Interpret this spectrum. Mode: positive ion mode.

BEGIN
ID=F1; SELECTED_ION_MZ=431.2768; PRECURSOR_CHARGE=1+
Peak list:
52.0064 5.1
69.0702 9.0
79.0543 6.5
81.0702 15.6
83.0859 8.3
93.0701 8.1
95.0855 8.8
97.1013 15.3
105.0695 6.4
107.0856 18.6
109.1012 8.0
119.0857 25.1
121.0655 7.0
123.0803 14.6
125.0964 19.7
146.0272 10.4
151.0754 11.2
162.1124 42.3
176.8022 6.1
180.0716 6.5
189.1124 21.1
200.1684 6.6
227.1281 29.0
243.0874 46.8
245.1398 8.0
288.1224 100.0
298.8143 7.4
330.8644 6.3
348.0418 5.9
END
Ion formula probably C24H40NaO5+. Another ion of the same compound would help confirm this. RT 227 s.

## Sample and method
Species: Homo sapiens
Mass spectrometer: Q Exactive
Clinical group: Staphylococcus aureus device infection
Material: feces swab
Method: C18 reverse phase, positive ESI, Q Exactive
Time: day 18
Extract: ethanol-water (9:1)
Treatment: bacteriophage therapy with antibiotics
Data set: Bacteriophage
